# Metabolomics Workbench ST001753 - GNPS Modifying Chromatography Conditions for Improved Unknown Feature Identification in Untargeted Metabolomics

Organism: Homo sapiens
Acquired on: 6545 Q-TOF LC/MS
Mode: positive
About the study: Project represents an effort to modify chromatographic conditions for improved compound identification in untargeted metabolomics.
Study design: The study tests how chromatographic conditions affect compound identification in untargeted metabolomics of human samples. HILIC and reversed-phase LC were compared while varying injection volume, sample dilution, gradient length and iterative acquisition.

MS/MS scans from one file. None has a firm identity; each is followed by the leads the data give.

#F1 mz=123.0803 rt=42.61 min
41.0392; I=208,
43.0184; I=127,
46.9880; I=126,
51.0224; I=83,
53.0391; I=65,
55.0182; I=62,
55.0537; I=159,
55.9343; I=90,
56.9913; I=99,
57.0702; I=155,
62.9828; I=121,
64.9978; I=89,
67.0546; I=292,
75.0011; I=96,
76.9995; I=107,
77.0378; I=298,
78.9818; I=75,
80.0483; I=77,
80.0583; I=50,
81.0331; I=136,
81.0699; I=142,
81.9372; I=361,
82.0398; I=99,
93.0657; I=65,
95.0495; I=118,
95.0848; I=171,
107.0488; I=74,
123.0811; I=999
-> Likely formula C8H10O ([M+H]+, ion C8H11O+). (p = 0.75).
Annotated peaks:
123.0811 C8H11O+ precursor
107.0488 C7H7O+ (CH4 lost)
95.0848 C7H11+ (CO lost)
95.0495 C6H7O+ (C2H4 lost)
81.0699 C6H9+ (C2H2O lost)
81.0331 C5H5O+ (C3H6 lost)
77.0378 C6H5+ (C2H6O lost)
67.0546 C5H7+ (C3H4O lost)
57.0702 C4H9+ (C4H2O lost)
55.0537 C4H7+ (C4H4O lost)
55.0182 C3H3O+ (C5H8 lost)
53.0391 C4H5+ (C4H6O lost)
51.0224 C4H3+ (C4H8O lost)
43.0184 C2H3O+ (C6H8 lost)
41.0392 C3H5+ (C5H6O lost)

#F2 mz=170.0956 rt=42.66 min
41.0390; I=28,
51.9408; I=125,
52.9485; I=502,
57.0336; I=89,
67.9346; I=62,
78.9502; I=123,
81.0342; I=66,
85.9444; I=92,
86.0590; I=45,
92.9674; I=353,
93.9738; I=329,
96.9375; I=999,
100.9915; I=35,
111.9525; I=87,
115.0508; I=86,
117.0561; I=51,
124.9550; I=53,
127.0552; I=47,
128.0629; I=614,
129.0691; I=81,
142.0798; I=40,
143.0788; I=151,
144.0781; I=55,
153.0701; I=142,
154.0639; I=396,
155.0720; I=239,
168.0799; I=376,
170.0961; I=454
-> Precursor loses NH3 to 153.0701. By mass alone: 153.0701 C12H9+.

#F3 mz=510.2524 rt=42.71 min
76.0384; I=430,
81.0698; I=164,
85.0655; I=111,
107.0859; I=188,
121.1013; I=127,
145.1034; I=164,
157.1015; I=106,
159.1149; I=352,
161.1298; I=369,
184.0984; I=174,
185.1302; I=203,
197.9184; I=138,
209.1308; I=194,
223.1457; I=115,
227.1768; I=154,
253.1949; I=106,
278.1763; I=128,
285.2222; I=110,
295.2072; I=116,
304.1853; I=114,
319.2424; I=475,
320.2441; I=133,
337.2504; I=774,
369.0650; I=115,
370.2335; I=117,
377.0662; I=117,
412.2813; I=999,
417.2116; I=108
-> Tentative composition C26H40NO7S+. This scan alone may not settle the call.

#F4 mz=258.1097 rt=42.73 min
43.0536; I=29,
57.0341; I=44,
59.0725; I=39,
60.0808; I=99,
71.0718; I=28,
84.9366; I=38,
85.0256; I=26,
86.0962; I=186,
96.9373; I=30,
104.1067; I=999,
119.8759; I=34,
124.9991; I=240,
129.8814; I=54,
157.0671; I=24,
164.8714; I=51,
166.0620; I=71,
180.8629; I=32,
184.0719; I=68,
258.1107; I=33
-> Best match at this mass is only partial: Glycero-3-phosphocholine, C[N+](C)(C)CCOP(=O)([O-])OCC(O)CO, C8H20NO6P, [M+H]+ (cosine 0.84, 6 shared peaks). Candidate ion formulas, none certain: C8H21NO6P+ (score 0.43, explains 54%). By mass alone: 104.1067 C5H14NO+, 86.0962 C5H12N+, 60.0808 C3H10N+. Commonly read as 104.1067 (choline), though other structures fit.

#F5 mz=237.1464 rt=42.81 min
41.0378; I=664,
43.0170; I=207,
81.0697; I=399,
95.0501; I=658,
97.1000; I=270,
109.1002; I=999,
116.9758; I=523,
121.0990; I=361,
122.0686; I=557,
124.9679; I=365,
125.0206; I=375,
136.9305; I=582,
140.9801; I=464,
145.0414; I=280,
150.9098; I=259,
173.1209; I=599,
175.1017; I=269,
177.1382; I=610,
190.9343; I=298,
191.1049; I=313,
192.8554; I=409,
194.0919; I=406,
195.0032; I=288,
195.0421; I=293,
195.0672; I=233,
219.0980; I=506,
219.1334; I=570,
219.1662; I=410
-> Precursor loses C2H6O to 191.1049. By mass alone: 81.0697 C6H9+.

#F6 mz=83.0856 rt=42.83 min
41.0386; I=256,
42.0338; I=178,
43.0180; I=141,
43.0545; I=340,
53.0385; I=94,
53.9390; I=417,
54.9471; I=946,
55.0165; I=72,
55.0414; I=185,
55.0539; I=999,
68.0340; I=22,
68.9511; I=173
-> Ion formula C6H11+; adduct and structure open. Some main peaks are unassigned, so the spectrum may be mixed.

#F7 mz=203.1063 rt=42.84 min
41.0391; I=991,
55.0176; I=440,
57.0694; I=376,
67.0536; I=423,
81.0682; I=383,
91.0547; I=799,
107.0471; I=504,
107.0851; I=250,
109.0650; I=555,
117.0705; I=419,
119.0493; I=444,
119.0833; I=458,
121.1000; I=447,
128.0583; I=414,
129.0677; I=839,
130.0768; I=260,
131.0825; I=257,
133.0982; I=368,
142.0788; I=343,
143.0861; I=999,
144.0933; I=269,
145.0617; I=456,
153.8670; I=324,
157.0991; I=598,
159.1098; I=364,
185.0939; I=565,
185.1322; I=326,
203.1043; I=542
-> Precursor loses C2H4O2 to 143.0861. By mass alone: 109.0650 C7H9O+, 107.0851 C8H11+, 67.0536 C5H7+, 57.0694 C4H9+, 55.0176 C3H3O+, 41.0391 C3H5+.

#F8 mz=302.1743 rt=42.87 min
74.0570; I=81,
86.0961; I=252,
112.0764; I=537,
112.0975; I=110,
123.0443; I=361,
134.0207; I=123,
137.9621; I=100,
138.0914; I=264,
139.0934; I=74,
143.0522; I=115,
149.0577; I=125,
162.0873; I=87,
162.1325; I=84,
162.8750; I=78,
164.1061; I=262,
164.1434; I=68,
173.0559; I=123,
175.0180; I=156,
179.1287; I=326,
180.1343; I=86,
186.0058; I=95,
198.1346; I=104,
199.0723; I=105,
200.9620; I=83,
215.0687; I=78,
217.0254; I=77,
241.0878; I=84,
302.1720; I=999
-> By mass alone: 164.1434 C11H18N+, 138.0914 C8H12NO+, 123.0443 C7H7O2+, 86.0961 C5H12N+. Commonly read as 86.0961 (leucine or isoleucine immonium), though other structures fit.

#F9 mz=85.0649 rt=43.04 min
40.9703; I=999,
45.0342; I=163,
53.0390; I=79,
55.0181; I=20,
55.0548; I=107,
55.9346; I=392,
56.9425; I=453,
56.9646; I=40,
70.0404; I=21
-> Precursor loses CH2O to 55.0548. By mass alone: 55.0548 C4H7+, 53.0390 C4H5+.

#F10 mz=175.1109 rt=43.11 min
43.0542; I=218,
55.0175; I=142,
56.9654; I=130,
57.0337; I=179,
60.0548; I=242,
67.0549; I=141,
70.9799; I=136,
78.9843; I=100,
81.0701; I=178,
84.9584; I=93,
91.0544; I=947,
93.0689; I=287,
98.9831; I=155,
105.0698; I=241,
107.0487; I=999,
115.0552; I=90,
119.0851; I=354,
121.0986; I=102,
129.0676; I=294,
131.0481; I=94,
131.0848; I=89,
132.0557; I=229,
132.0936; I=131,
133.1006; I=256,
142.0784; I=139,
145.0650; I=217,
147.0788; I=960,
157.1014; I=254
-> Tentative composition C12H15O+. (p = 0.82).
Annotated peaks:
157.1014 C12H13+ (H2O lost)
145.0650 C10H9O+ (C2H6 lost)
142.0784 C11H10+•
133.1006 C10H13+ (C2H2O lost)
132.0936 C10H12+•
132.0557 C9H8O+•
131.0848 C10H11+ (C2H4O lost)
131.0481 C9H7O+ (C3H8 lost)
119.0851 C9H11+ (C3H4O lost)
107.0487 C7H7O+ (C5H8 lost)
105.0698 C8H9+ (C4H6O lost)
93.0689 C7H9+ (C5H6O lost)
91.0544 C7H7+ (C5H8O lost)
81.0701 C6H9+ (C6H6O lost)
67.0549 C5H7+
57.0337 C3H5O+
55.0175 C3H3O+
43.0542 C3H7+

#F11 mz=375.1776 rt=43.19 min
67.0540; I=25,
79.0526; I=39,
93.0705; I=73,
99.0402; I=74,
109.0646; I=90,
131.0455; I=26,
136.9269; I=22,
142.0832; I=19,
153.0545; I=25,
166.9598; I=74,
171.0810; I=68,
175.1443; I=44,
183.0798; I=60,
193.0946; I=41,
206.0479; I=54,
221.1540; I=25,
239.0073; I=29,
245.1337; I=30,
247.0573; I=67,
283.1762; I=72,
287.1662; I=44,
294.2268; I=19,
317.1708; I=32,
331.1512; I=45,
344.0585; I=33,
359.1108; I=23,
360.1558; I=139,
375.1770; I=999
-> Tentative composition C19H28NaO6+. This scan alone may not settle the call.

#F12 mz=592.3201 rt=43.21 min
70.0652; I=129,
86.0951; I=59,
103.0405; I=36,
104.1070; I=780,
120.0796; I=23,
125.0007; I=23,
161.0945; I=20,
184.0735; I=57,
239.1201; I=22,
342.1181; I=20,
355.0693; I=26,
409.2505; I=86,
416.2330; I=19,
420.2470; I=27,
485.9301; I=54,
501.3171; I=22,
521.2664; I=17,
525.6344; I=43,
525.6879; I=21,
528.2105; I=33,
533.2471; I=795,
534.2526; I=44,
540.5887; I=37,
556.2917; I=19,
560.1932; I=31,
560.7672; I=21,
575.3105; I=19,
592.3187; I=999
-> Precursor loses C3H9N to 533.2471. By mass alone: 104.1070 C5H14NO+, 70.0652 C4H8N+. Commonly read as 104.1070 (choline), 70.0652 (proline immonium), though other structures fit.

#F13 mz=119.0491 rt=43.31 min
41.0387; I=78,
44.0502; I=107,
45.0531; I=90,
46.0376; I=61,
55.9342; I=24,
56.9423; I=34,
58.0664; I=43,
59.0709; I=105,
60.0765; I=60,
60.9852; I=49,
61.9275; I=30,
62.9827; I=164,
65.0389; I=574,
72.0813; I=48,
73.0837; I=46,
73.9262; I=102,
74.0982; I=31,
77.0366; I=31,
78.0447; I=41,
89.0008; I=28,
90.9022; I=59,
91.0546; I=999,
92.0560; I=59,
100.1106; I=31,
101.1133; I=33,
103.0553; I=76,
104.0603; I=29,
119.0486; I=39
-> Ion formula C8H7O+; adduct and structure open. (p = 0.96).
Annotated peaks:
119.0486 C8H7O+ precursor
91.0546 C7H7+ (CO lost)
65.0389 C5H5+ (C3H2O lost)
Chance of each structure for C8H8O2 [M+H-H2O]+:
Phenylacetic acid, O=C(O)Cc1ccccc1 0.30
none of these 0.70

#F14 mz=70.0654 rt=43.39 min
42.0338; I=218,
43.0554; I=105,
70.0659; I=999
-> Likely formula C4H7N ([M+H]+, ion C4H8N+). (p = 0.85).
Annotated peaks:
70.0659 C4H8N+ precursor
42.0338 C2H4N+ (C2H4 lost)
Chance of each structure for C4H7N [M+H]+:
Butyronitrile, CCCC#N 0.43
2-methylcyclopropan-1-imine, CC1CC1=N 0.05
Isobutyronitrile, CC(C)C#N 0.04
none of these 0.48

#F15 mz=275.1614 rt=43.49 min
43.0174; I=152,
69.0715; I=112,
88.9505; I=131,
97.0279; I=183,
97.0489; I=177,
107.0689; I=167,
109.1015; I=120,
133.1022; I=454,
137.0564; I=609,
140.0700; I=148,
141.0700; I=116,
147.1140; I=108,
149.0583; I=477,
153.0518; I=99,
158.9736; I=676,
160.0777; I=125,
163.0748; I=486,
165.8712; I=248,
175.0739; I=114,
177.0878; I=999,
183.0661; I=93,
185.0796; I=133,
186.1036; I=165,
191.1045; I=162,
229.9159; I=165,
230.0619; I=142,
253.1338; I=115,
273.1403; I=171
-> Tentative composition C15H24NaO3+.

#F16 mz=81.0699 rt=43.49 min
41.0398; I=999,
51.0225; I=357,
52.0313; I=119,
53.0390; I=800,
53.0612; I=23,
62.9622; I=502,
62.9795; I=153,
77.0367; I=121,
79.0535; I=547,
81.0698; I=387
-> The ion at 41.0398 would be the monomer if this is a proton-bound dimer. Precursor loses C2H4 to 53.0390. By mass alone: 79.0535 C6H7+, 53.0390 C4H5+, 51.0225 C4H3+.

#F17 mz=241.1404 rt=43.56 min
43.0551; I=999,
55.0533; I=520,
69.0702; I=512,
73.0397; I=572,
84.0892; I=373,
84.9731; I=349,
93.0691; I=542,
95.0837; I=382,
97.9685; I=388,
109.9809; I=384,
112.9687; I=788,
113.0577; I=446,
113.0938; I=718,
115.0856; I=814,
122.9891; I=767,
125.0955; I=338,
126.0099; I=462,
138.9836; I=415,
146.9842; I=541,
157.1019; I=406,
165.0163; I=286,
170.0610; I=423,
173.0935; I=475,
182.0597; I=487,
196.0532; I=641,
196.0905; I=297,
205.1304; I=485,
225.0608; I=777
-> Precursor loses C6H10O4 to 95.0837. By mass alone: 69.0702 C5H9+.

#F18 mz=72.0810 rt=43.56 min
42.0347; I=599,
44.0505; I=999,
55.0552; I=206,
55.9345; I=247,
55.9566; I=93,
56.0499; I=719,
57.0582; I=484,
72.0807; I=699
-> Tentative composition C4H10N+. The call may need more than this one scan.

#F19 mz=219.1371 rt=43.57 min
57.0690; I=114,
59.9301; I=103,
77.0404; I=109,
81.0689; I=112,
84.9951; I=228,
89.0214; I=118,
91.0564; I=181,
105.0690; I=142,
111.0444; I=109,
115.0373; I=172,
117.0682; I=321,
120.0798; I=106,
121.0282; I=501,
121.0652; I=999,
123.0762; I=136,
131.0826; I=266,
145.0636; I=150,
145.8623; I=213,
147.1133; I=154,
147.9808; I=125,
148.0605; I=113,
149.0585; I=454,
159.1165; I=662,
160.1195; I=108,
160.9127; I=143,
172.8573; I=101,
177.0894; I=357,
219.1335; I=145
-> Precursor loses C3H6 to 177.0894, C2H4O2 to 159.1165. By mass alone: 159.1165 C12H15+, 111.0444 C6H7O2+.
